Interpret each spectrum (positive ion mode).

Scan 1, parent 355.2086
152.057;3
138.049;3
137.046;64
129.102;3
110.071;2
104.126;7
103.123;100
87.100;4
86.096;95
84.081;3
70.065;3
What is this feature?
Best ion formula, uncertain: C15H27N6O4+. Another ion of the same compound would help confirm this. Estimated probability 0.62. Elutes at 0.4 min.
Fragment ions: 137.046 C5H5N4O+; 103.123 C5H15N2+; 86.096 C5H12N+

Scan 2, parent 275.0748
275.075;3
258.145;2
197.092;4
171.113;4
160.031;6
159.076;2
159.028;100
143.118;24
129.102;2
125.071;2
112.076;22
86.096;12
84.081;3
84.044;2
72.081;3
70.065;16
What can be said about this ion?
Likely Deoxyinosine, O=c1[nH]cnc2c1ncn2C1CC(O)C(CO)O1 (C10H12N4O4, [M+Na]+). Likely class: Purine nucleosides. Estimated probability 0.74. Elutes at 0.4 min.
Fragment ions: 275.075 C10H12N4NaO4+ (precursor); 159.028 C5H4N4NaO+; 112.076 C6H10NO+; 70.065 C4H8N+
Candidates for C10H12N4O4 [M+Na]+, with the chance of each: 0.74 Deoxyinosine, O=c1[nH]cnc2c1ncn2C1CC(O)C(CO)O1; 0.26 none of these

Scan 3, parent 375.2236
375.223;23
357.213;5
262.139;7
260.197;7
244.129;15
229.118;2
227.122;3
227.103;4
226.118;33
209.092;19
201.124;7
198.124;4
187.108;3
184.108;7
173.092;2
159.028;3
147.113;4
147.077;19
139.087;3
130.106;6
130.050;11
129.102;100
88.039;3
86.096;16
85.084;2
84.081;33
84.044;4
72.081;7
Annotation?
[M+H]+ of C16H30N4O6; a weak lead is Asp-Lys-Ile, CCC(C)C(NC(=O)C(CCCCN)NC(=O)C(N)CC(=O)O)C(=O)O or something close to it. Estimated probability 0.51. Elutes at 0.4 min.
Fragment ions: 375.223 C16H31N4O6+ (precursor); 357.213 C16H29N4O5+ (H2O lost); 262.139 C10H20N3O5+; 260.197 C12H26N3O3+; 244.129 C10H18N3O4+; 226.118 C10H16N3O3+; 201.124 C9H17N2O3+; 184.108 C8H14N3O2+; 147.077 C5H11N2O3+; 130.050 C5H8NO3+; 129.102 C6H13N2O+; 86.096 C5H12N+; 84.081 C5H10N+; 84.044 C4H6NO+; 72.081 C4H10N+

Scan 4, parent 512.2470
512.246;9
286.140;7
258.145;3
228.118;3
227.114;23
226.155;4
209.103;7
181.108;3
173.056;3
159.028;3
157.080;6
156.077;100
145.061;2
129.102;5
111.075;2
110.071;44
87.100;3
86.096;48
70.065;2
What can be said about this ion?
Fragments with one fitting formula: 156.077 C6H10N3O2+, 110.071 C5H8N3+, 86.096 C5H12N+. Possible markers: 110.071 (histidine immonium), 86.096 (leucine or isoleucine immonium). No formula scored well. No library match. Elutes at 0.4 min.

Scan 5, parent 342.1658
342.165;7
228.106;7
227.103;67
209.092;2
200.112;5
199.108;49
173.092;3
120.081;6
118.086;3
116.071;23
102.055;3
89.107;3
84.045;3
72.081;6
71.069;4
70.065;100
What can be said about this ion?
Likely Pro-Glu-Pro, O=C(O)CCC(NC(=O)C1CCCN1)C(=O)N1CCCC1C(=O)O or a close isomer (C15H23N3O6, [M+H]+). Likely class: Polypeptides. Estimated probability 0.73. Elutes at 0.5 min.
Fragment ions: 342.165 C15H24N3O6+ (precursor); 227.103 C10H15N2O4+; 199.108 C9H15N2O3+; 120.081 C8H10N+; 116.071 C5H10NO2+; 72.081 C4H10N+; 70.065 C4H8N+
Candidates for C15H23N3O6 [M+H]+, with the chance of each: 0.73 Pro-Glu-Pro, O=C(O)CCC(NC(=O)C1CCCN1)C(=O)N1CCCC1C(=O)O; 0.27 none of these

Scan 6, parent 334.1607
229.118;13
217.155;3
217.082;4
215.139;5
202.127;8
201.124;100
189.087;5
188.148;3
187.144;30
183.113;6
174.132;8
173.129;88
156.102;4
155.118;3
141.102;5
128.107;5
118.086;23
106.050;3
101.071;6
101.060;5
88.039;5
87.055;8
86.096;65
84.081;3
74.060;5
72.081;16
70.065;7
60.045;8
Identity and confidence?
C13H24N3O7+; most likely C13H23N3O7 as [M+H]+. No structure assigned. Likely class: Polypeptides. Estimated probability 0.97. Elutes at 0.5 min.
Fragment ions: 229.118 C10H17N2O4+; 217.082 C8H13N2O5+; 215.139 C10H19N2O3+; 201.124 C9H17N2O3+; 189.087 C7H13N2O4+; 187.144 C9H19N2O2+; 183.113 C9H15N2O2+; 173.129 C8H17N2O2+; 156.102 C8H14NO2+; 141.102 C7H13N2O+; 128.107 C7H14NO+; 118.086 C5H12NO2+; 101.071 C4H9N2O+; 101.060 C5H9O2+; 88.039 C3H6NO2+; 87.055 C3H7N2O+; 86.096 C5H12N+; 74.060 C3H8NO+; 72.081 C4H10N+; 70.065 C4H8N+; 60.045 C2H6NO+
Candidates for C13H23N3O7 [M+H]+, with the chance of each: 0.11 Ser-Leu-Asp, CC(C)CC(NC(=O)C(N)CO)C(=O)NC(CC(=O)O)C(=O)O; 0.03 Ser-Ile-Asp, CCC(C)C(NC(=O)C(N)CO)C(=O)NC(CC(=O)O)C(=O)O; 0.86 none of these

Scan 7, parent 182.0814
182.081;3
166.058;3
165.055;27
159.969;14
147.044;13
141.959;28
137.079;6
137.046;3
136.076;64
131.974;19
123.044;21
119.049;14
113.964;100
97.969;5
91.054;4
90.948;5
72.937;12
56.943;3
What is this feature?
Composition C9H12NO3+; not identified further. Much of the strong signal is not assigned to this ion. Elutes at 0.5 min.

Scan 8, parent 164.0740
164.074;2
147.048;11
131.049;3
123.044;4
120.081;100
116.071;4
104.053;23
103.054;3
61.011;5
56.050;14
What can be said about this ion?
Composition C6H14NO2S+; not identified further. Elutes at 0.5 min.

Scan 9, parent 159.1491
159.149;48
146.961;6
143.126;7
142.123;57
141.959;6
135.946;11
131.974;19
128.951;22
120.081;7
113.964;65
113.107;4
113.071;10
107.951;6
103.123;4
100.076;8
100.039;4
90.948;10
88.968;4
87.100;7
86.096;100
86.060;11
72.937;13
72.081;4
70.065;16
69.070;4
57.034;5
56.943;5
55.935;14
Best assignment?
Likely C3:0 Cadaverine, CCC(=O)NCCCCCN (C8H18N2O, [M+H]+). Likely class: Carboxylic acids and derivatives. Estimated probability 0.87. Elutes at 0.5 min.
Fragment ions: 159.149 C8H19N2O+ (precursor); 142.123 C8H16NO+ (NH3 lost); 100.076 C5H10NO+ (piece *CCNC(=O)CC); 86.096 C5H12N+ (piece *CCCCCN); 86.060 C4H8NO+ (piece *CNC(=O)CC); 72.081 C4H10N+ (piece *CCCCN); 70.065 C4H8N+ (C4H11NO lost); 57.034 C3H5O+
Candidates for C8H18N2O [M+H]+, with the chance of each: 0.87 C3:0 Cadaverine, CCC(=O)NCCCCCN; 0.13 none of these

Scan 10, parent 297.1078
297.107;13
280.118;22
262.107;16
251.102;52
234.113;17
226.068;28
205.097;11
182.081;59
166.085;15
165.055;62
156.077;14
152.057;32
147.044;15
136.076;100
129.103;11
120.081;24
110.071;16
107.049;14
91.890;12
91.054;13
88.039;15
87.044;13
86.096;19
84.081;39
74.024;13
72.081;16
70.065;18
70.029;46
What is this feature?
Likely Aspartyltyrosine, NC(CC(=O)O)C(=O)NC(Cc1ccc(O)cc1)C(=O)O or a close isomer (C13H16N2O6, [M+H]+). Likely class: Carboxylic acids and derivatives. Estimated probability 0.73. Elutes at 0.5 min.
Fragment ions: 297.107 C13H17N2O6+ (precursor); 251.102 C12H15N2O4+ (CH2O2 lost); 205.097 C11H13N2O2+ (C2H4O4 lost); 182.081 C9H12NO3+; 165.055 C9H9O3+; 147.044 C9H7O2+; 136.076 C8H10NO+; 129.103 C6H13N2O+; 120.081 C8H10N+; 107.049 C7H7O+; 91.054 C7H7+; 88.039 C3H6NO2+; 87.044 C4H7O2+; 86.096 C5H12N+; 84.081 C5H10N+; 74.024 C2H4NO2+; 72.081 C4H10N+; 70.065 C4H8N+; 70.029 C3H4NO+
Candidates for C13H16N2O6 [M+H]+, with the chance of each: 0.73 Aspartyltyrosine, NC(CC(=O)O)C(=O)NC(Cc1ccc(O)cc1)C(=O)O; 0.03 NC(CC(=O)NC(Cc1ccc(O)cc1)C(=O)O)C(=O)O; 0.24 none of these

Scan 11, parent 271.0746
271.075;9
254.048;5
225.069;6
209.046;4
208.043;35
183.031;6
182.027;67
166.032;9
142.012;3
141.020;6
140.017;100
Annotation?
Likely 3-(Cystein-S-yl)paracetamol, CC(=O)Nc1ccc(O)c(SCC(N)C(=O)O)c1 (C11H14N2O4S, [M+H]+). Likely class: Carboxylic acids and derivatives. Estimated probability 0.76. Elutes at 0.5 min.
Fragment ions: 271.075 C11H15N2O4S+ (precursor); 254.048 C11H12NO4S+ (NH3 lost); 225.069 C10H13N2O2S+ (CH2O2 lost); 208.043 C10H10NO2S+ (CH5NO2 lost); 182.027 C8H8NO2S+ (piece *Sc1cc(NC(C)=O)ccc1O); 166.032 C8H8NOS+; 140.017 C6H6NOS+
Candidates for C11H14N2O4S [M+H]+, with the chance of each: 0.76 3-(Cystein-S-yl)paracetamol, CC(=O)Nc1ccc(O)c(SCC(N)C(=O)O)c1; 0.24 none of these

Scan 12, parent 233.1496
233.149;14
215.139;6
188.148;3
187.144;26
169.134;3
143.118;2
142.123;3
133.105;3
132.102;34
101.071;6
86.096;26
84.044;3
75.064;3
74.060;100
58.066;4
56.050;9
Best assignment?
C10H21N2O4+; most likely C10H20N2O4 as [M+H]+. No structure assigned. Likely class: Carboxylic acids and derivatives. Estimated probability 0.99. Elutes at 0.5 min.
Fragment ions: 233.149 C10H21N2O4+ (precursor); 215.139 C10H19N2O3+ (H2O lost); 187.144 C9H19N2O2+ (CH2O2 lost); 132.102 C6H14NO2+; 101.071 C4H9N2O+; 86.096 C5H12N+; 74.060 C3H8NO+; 56.050 C3H6N+
Candidates for C10H20N2O4 [M+H]+, with the chance of each: 0.30 Threonylleucine, CC(C)CC(NC(=O)C(N)C(C)O)C(=O)O; 0.10 Thr-Ile, CCC(C)C(NC(=O)C(N)C(C)O)C(=O)O; 0.60 none of these

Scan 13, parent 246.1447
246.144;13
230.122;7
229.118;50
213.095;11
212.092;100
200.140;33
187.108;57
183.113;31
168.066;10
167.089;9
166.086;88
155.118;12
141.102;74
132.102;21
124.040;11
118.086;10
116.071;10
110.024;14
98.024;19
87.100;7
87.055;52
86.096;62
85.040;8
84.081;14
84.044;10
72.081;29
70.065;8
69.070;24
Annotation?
C10H20N3O4+; most likely C10H19N3O4 as [M+H]+. No structure assigned. Likely class: Carboxylic acids and derivatives. Estimated probability 0.97. Elutes at 0.6 min.
Fragment ions: 246.144 C10H20N3O4+ (precursor); 229.118 C10H17N2O4+ (NH3 lost); 200.140 C9H18N3O2+ (CH2O2 lost); 187.108 C8H15N2O3+ (C2H5NO lost); 183.113 C9H15N2O2+ (CH5NO2 lost); 168.066 C8H10NO3+ (C2H10N2O lost); 166.086 C9H12NO2+ (CH8N2O2 lost); 155.118 C8H15N2O+ (C2H5NO3 lost); 141.102 C7H13N2O+; 132.102 C6H14NO2+; 124.040 C6H6NO2+; 118.086 C5H12NO2+; 116.071 C5H10NO2+; 110.024 C5H4NO2+; 98.024 C4H4NO2+; 87.055 C3H7N2O+; 86.096 C5H12N+; 85.040 C3H5N2O+; 84.081 C5H10N+; 84.044 C4H6NO+; 72.081 C4H10N+; 70.065 C4H8N+; 69.070 C5H9+
Candidates for C10H19N3O4 [M+H]+, with the chance of each: 0.18 Asparaginyl-Isoleucine, CCC(C)C(NC(=O)C(N)CC(N)=O)C(=O)O; 0.04 Asn-Leu, CC(C)CC(NC(=O)C(N)CC(N)=O)C(=O)O; 0.78 none of these

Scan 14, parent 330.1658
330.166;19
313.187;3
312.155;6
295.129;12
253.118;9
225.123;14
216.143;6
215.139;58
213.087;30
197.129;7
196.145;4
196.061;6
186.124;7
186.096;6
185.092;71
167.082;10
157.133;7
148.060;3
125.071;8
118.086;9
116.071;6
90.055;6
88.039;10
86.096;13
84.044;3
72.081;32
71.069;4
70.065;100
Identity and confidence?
[M+H]+ of C14H23N3O6; a weak lead is Asp-Pro-Val, CC(C)C(NC(=O)C1CCCN1C(=O)C(N)CC(=O)O)C(=O)O or something close to it. Likely class: Carboxylic acids and derivatives. Estimated probability 0.66. Elutes at 0.6 min.
Fragment ions: 330.166 C14H24N3O6+ (precursor); 312.155 C14H22N3O5+ (H2O lost); 295.129 C14H19N2O5+ (H2O + NH3 lost); 253.118 C12H17N2O4+ (C2H7NO2 lost); 225.123 C11H17N2O3+; 215.139 C10H19N2O3+; 213.087 C9H13N2O4+; 197.129 C10H17N2O2+; 196.145 C10H18N3O+; 196.061 C9H10NO4+; 186.124 C8H16N3O2+; 185.092 C8H13N2O3+; 167.082 C8H11N2O2+; 157.133 C8H17N2O+; 125.071 C6H9N2O+; 118.086 C5H12NO2+; 116.071 C5H10NO2+; 90.055 C3H8NO2+; 88.039 C3H6NO2+; 86.096 C5H12N+; 72.081 C4H10N+; 70.065 C4H8N+
Candidates for C14H23N3O6 [M+H]+, with the chance of each: 0.66 Asp-Pro-Val, CC(C)C(NC(=O)C1CCCN1C(=O)C(N)CC(=O)O)C(=O)O; 0.34 none of these

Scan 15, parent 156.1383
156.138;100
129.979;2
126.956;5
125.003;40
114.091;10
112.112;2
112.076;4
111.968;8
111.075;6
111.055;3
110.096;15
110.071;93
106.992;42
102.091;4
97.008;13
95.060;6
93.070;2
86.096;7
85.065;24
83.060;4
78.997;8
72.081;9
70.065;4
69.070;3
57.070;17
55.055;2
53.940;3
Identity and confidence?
Composition C9H18NO+; not identified further. A better scan would help confirm this. Elutes at 0.6 min.

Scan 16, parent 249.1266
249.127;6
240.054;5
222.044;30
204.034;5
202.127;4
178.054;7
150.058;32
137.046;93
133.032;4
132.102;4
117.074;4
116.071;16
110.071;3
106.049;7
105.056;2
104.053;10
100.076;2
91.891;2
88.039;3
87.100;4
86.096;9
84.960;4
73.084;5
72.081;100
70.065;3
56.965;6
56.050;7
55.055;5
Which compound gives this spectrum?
C10H21N2O3S+; most likely C10H20N2O3S as [M+H]+. No structure assigned. Likely class: Carboxylic acids and derivatives. Estimated probability 0.95. Elutes at 0.6 min.
Fragment ions: 249.127 C10H21N2O3S+ (precursor); 178.054 C6H12NO3S+ (C4H9N lost); 150.058 C5H12NO2S+ (C5H9NO lost); 116.071 C5H10NO2+; 104.053 C4H10NS+; 86.096 C5H12N+; 72.081 C4H10N+; 56.050 C3H6N+; 55.055 C4H7+
Candidates for C10H20N2O3S [M+H]+, with the chance of each: 0.30 CSCCC(NC(=O)C(N)C(C)C)C(=O)O; 0.70 none of these

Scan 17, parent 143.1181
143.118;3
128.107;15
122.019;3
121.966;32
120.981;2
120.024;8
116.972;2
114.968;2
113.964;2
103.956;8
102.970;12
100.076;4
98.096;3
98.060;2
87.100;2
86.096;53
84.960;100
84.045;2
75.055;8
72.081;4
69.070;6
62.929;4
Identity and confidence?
Best ion formula, uncertain: C7H15N2O+. Much of the strong signal is not assigned to this ion. Elutes at 0.6 min.

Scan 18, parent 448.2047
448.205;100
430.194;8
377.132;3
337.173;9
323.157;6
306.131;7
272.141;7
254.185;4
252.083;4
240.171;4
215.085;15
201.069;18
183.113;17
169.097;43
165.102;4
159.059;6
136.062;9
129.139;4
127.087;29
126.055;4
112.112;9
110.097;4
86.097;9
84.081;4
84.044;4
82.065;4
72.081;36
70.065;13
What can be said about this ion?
Losses from the precursor: H2O to 430.194. Fragments with one fitting formula: 169.097 C8H13N2O2+, 165.102 C9H13N2O+, 136.062 C5H6N5+, 129.139 C7H17N2+, 127.087 C6H11N2O+, 126.055 C6H8NO2+, 112.112 C7H14N+, 110.097 C7H12N+, 86.097 C5H12N+, 84.081 C5H10N+, 84.044 C4H6NO+, 82.065 C5H8N+, 72.081 C4H10N+, 70.065 C4H8N+. Possible markers: 136.062 (protonated adenine), 86.097 (leucine or isoleucine immonium), 70.065 (proline immonium). Formula candidates: C26H30N3O2S+, score 0.28. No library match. Elutes at 0.6 min.

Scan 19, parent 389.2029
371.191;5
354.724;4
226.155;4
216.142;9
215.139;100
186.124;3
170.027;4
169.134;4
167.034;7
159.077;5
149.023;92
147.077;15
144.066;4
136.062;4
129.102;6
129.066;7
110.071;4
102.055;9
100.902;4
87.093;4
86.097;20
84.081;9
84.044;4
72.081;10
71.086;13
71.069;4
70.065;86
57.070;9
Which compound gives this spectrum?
C16H29N4O7+; most likely C16H28N4O7 as [M+H]+. No structure assigned. Estimated probability 0.87. Elutes at 0.6 min.
Fragment ions: 215.139 C10H19N2O3+; 169.134 C9H17N2O+; 167.034 C8H7O4+; 159.077 C6H11N2O3+; 149.023 C8H5O3+; 147.077 C5H11N2O3+; 129.102 C6H13N2O+; 129.066 C5H9N2O2+; 110.071 C5H8N3+; 102.055 C4H8NO2+; 86.097 C5H12N+; 84.081 C5H10N+; 84.044 C4H6NO+; 72.081 C4H10N+; 71.086 C5H11+; 70.065 C4H8N+; 57.070 C4H9+
Candidates for C16H28N4O7 [M+H]+, with the chance of each: 0.17 CC(C)C(NC(=O)C1CCCN1C(=O)C(CO)NC(=O)C(N)CO)C(=O)O (in silico); 0.03 CC(C)C(NC(=O)C1CCCN1)C(=O)NC(CO)C(=O)NC(CO)C(=O)O (in silico); 0.80 none of these

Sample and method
Organism or sample type: Homo sapiens
MS platform: Q Exactive
Preparation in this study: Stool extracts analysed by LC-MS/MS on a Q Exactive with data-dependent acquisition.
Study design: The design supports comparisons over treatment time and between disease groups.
Time: week 0
Clinical group: Crohn's disease
Material: feces
Data set: Untargeted Metabolomics Samples UCSD
Accession: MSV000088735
